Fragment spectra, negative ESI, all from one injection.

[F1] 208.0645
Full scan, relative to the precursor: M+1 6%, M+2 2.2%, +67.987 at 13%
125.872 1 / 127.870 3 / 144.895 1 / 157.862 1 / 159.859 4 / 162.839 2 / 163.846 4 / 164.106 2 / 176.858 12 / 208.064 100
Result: Reads as inorganic or metal-containing ion. RT = 17.7 min Collision energy 25.

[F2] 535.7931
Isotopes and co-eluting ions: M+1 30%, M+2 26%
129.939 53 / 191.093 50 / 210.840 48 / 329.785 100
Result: Reads as inorganic or metal-containing ion. RT = 17.8 min Collision energy 25.

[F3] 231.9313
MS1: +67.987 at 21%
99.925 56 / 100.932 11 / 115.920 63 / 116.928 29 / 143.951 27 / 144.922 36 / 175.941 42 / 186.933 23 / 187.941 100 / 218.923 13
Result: Reads as inorganic or metal-containing ion. RT = 17.8 min Collision energy 25.

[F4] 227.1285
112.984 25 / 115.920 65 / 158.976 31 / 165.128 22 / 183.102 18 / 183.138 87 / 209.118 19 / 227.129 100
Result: A weak lead: FA 12:2;O2, C12H20O4, [M-H]-. The spectrum may be mixed. RT = 17.7 min Collision energy 25.
Assigned peaks: m/z 165.128 C11H17O- | m/z 183.102 C10H15O3- | m/z 183.138 C11H19O2- | m/z 209.118 C12H17O3- | m/z 227.129 C12H19O4- (precursor)

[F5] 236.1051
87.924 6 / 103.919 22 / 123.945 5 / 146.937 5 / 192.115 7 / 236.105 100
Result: Reads as inorganic or metal-containing ion. The spectrum may be mixed. RT = 17.6 min Collision energy 25.

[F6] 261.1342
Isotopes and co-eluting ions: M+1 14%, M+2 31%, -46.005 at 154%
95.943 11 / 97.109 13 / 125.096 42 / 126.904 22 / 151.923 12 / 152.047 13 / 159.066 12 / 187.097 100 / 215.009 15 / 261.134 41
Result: Tentative composition C12H21O6-. RT = 17.6 min Collision energy 25.

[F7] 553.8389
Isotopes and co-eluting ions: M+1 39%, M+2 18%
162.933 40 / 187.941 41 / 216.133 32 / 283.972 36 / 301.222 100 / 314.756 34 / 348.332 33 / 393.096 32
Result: Reads as inorganic or metal-containing ion. This scan alone may not settle the call. RT = 17.7 min Collision energy 25.

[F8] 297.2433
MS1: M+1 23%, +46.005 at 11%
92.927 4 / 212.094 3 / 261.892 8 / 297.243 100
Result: Tentative composition C18H33O3-. RT = 17.6 min Collision energy 25.

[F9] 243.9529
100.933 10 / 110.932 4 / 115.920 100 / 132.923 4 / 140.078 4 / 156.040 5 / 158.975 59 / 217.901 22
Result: Reads as inorganic or metal-containing ion. RT = 17.6 min Collision energy 25.

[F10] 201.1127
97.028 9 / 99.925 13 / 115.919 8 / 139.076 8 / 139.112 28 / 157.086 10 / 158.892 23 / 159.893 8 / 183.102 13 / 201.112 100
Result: Tentative composition C10H17O4-. This scan alone may not settle the call. The spectrum may be mixed. RT = 17.6 min Collision energy 25.

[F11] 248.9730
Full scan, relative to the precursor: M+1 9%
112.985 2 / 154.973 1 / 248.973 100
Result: Reads as inorganic or metal-containing ion. This scan alone may not settle the call. RT = 17.8 min Collision energy 25.

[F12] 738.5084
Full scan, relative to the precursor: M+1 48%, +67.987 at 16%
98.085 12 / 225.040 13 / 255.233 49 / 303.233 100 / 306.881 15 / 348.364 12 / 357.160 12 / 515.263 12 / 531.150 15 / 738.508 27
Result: A weak lead: PE 36:4, C41H74NO8P, [M-H]-. RT = 17.8 min Collision energy 25.
Assigned peaks: m/z 255.233 C16H31O2- | m/z 303.233 C20H31O2- | m/z 348.364 C24H46N- | m/z 738.508 C41H73NO8P- (precursor)

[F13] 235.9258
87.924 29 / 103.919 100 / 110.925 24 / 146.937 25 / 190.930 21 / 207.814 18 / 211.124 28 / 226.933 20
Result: Reads as inorganic or metal-containing ion. The spectrum may be mixed. RT = 17.8 min Collision energy 25.

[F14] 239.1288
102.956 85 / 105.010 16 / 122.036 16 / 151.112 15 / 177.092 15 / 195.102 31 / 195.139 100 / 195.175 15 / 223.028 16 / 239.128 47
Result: Tentative composition C13H19O4-. Another ion of the same compound would help confirm this. The spectrum may be mixed. RT = 17.7 min Collision energy 25.
Assigned peaks: m/z 122.036 C7H6O2-• | m/z 177.092 C11H13O2- | m/z 195.102 C11H15O3- | m/z 195.139 C12H19O2- | m/z 239.128 C13H19O4- (precursor)

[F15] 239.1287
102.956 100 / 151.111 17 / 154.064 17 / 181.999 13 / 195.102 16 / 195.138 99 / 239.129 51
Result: Tentative composition C13H19O4-. Another ion of the same compound would help confirm this. The spectrum may be mixed. RT = 17.6 min Collision energy 25.
Assigned peaks: m/z 154.064 C8H10O3-• | m/z 195.102 C11H15O3- | m/z 195.138 C12H19O2- | m/z 239.129 C13H19O4- (precursor)

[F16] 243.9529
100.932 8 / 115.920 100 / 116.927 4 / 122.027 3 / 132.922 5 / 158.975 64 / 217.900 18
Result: Reads as inorganic or metal-containing ion. RT = 17.7 min Collision energy 25.

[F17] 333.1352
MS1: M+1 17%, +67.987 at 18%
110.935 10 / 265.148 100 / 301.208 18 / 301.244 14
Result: [M-H+HCOONa]- of C12H26O4S; probably Dodecyl sulfate, CCCCCCCCCCCCOS(=O)(=O)O or a near isomer. Another ion of the same compound would help confirm this. RT = 17.7 min Collision energy 25.
Assigned peaks: m/z 265.148 C12H25O4S-

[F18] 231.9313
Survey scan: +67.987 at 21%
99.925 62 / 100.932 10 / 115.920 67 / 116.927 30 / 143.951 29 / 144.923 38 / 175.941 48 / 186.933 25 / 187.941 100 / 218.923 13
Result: Reads as inorganic or metal-containing ion. RT = 17.6 min Collision energy 25.

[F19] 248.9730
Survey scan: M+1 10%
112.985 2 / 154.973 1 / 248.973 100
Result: Reads as inorganic or metal-containing ion. This scan alone may not settle the call. RT = 17.7 min Collision energy 25.

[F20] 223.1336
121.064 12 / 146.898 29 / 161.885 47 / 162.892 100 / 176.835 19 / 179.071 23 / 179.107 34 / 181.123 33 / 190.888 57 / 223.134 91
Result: Mass differences fit C2H2O to 181.123. The spectrum may be mixed. RT = 17.7 min Collision energy 25.

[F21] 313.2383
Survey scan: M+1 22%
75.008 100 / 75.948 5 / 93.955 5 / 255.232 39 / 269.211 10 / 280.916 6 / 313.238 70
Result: C18H33O4-; most likely C18H34O4 as [M-H]-. No structure assigned. RT = 17.7 min Collision energy 25.

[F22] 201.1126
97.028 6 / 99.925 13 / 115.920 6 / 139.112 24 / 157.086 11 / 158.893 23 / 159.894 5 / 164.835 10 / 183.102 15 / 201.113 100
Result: C10H17O4-; most likely C10H18O4 as [M-H]-. No structure assigned. The spectrum may be mixed. RT = 17.7 min Collision energy 25.

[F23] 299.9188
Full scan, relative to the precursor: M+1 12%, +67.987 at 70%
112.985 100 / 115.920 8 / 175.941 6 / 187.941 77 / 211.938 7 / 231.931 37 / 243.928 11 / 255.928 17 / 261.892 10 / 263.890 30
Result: Reads as inorganic or metal-containing ion. RT = 17.8 min Collision energy 25.

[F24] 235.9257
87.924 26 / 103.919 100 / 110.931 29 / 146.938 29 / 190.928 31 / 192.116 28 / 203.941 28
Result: Reads as inorganic or metal-containing ion. The spectrum may be mixed. RT = 17.7 min Collision energy 25.

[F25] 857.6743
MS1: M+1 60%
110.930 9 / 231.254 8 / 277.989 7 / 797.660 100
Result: Composition C48H94N2O8P-; not identified further. This scan alone may not settle the call. RT = 17.7 min Collision energy 25.

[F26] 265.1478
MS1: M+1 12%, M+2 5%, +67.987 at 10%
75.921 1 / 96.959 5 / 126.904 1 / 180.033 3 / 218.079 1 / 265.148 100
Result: Tentative composition C12H25O4S-. RT = 17.6 min Collision energy 25.

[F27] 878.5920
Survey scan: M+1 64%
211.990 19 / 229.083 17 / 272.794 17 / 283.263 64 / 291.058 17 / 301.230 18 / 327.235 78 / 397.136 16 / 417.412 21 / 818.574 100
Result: Composition C49H85NO10P-; not identified further. RT = 17.6 min Collision energy 25.

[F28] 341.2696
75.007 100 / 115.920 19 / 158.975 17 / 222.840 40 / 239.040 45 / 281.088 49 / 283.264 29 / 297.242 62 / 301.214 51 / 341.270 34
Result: Tentative composition C20H37O4-. Another ion of the same compound would help confirm this. Some main peaks are unassigned, so the spectrum may be mixed. The spectrum may be mixed. RT = 17.8 min Collision energy 25.

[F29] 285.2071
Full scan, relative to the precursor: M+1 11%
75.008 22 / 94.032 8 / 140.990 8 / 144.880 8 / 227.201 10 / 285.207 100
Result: Tentative composition C16H29O4-. RT = 17.8 min Collision energy 25.

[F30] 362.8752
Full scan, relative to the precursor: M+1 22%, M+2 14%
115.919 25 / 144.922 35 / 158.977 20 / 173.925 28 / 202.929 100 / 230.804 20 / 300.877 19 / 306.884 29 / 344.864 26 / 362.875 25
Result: Reads as inorganic or metal-containing ion. RT = 17.6 min Collision energy 25.

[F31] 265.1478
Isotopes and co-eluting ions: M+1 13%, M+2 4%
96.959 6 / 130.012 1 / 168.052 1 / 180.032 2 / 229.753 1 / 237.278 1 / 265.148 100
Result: Tentative composition C12H25O4S-. RT = 17.7 min Collision energy 25.

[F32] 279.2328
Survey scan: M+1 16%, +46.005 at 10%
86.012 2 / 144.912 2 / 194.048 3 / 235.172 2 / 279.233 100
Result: Tentative composition C18H31O2-. Possibly formed in the source. RT = 17.7 min Collision energy 25.

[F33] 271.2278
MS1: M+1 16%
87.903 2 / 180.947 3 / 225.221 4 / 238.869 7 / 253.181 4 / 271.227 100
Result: Composition C16H31O3-; not identified further. RT = 17.7 min Collision energy 25.

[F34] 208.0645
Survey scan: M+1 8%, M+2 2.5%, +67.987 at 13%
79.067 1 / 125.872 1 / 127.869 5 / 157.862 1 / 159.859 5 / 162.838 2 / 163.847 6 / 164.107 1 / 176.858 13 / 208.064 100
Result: Reads as inorganic or metal-containing ion. RT = 17.8 min Collision energy 25.

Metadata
Organism or sample type: Mus musculus
Acquired on: Thermo Q Exactive Plus Orbitrap
Treatment: 24 h fasting then N-acetylcysteine
Time: 3 h NAC
Genotype: wild type
Method: negative mode, reversed phase C18
Material: liver
Sample: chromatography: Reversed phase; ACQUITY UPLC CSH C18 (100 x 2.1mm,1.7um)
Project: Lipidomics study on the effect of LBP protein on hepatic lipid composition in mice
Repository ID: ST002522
